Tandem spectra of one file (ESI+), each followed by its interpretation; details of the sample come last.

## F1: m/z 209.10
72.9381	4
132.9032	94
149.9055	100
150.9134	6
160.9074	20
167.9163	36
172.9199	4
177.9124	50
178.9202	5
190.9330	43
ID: Reads as inorganic or metal-containing ion. Elutes at 4.2 min.

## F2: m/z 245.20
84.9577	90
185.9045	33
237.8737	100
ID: Reads as inorganic or metal-containing ion. This scan alone may not settle the call. Elutes at 4.2 min.

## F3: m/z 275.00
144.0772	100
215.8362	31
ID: Reads as inorganic or metal-containing ion. This scan alone may not settle the call. Elutes at 4.2 min.

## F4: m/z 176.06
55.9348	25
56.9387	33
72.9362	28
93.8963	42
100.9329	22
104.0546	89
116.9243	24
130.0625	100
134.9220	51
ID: Reads as inorganic or metal-containing ion. This scan alone may not settle the call. Elutes at 4.2 min.

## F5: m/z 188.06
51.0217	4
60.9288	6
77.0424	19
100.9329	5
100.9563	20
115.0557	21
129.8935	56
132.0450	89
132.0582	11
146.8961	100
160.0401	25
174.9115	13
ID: Reads as inorganic or metal-containing ion. This scan alone may not settle the call. Elutes at 4.2 min.

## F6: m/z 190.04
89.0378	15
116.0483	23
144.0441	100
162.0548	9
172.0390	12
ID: Reads as inorganic or metal-containing ion. This scan alone may not settle the call. Elutes at 4.2 min.

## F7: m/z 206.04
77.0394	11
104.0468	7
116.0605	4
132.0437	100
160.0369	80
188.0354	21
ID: Reads as siloxane background ion. This scan alone may not settle the call. Elutes at 4.2 min.

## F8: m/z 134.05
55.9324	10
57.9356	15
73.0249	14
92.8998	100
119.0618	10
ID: Reads as inorganic or metal-containing ion. Elutes at 4.2 min.

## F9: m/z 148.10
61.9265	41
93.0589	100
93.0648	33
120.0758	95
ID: Reads as inorganic or metal-containing ion. This scan alone may not settle the call. Elutes at 4.2 min.

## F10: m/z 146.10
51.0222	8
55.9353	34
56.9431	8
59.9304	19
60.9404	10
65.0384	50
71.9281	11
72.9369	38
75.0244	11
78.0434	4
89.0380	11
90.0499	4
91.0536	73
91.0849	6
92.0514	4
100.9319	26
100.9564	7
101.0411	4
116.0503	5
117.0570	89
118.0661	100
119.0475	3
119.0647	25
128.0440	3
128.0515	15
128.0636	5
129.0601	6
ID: Reads as inorganic or metal-containing ion. This scan alone may not settle the call. Elutes at 4.2 min.

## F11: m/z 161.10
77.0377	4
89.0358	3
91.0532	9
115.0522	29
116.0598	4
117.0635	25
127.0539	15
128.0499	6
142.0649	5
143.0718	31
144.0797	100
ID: Reads as inorganic or metal-containing ion. This scan alone may not settle the call. Elutes at 4.3 min.

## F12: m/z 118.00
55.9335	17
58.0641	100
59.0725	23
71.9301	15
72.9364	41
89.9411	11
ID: Reads as inorganic or metal-containing ion. Elutes at 4.3 min.

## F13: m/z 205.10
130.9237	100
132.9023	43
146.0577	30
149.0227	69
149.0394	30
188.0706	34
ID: Reads as inorganic or metal-containing ion. This scan alone may not settle the call. Elutes at 4.3 min.

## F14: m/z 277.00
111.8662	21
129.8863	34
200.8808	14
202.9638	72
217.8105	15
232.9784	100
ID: Reads as inorganic or metal-containing ion. This scan alone may not settle the call. Elutes at 4.3 min.

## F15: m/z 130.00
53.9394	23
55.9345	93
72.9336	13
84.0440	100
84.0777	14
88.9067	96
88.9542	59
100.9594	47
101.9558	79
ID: Reads as inorganic or metal-containing ion. This scan alone may not settle the call. Elutes at 4.3 min.

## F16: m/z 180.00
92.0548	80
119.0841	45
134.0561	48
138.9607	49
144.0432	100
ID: Reads as inorganic or metal-containing ion. This scan alone may not settle the call. Elutes at 4.3 min.

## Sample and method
Instrument: ABI Sciex 5600 TripleTOF
Preparation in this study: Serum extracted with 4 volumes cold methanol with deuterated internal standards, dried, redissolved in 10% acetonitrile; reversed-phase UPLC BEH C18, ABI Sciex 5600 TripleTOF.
Run type: standard
Sample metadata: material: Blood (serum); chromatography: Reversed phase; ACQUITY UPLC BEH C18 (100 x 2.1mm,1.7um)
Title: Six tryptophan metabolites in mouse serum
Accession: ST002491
